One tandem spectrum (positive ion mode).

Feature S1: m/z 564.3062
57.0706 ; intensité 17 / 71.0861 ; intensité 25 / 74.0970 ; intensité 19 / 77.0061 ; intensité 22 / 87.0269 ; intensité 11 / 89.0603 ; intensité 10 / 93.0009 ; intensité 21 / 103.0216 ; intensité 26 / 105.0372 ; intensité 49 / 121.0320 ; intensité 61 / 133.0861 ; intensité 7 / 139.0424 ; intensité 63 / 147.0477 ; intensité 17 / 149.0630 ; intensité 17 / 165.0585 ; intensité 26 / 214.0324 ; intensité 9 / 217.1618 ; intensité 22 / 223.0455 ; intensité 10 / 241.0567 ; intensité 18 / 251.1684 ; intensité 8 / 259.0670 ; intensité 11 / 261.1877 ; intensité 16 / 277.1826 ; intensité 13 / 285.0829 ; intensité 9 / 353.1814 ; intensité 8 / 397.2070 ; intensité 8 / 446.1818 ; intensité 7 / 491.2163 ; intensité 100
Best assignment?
By mass alone: 133.0861 C6H13O3+, 89.0603 C4H9O2+, 74.0970 C4H12N+, 71.0861 C5H11+. tR 6.3 min.

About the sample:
Acquired on: Q Exactive HF
Preparation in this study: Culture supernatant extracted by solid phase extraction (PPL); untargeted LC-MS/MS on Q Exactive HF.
Study design: Exo-metabolomics of culture supernatant from iron oxidizing bacteria, compared with medium blanks. Supernatants were solid phase extracted and analysed by untargeted LC-MS/MS.
Sample metadata: material: culture supernatant; extract: solid phase extraction (PPL)
Data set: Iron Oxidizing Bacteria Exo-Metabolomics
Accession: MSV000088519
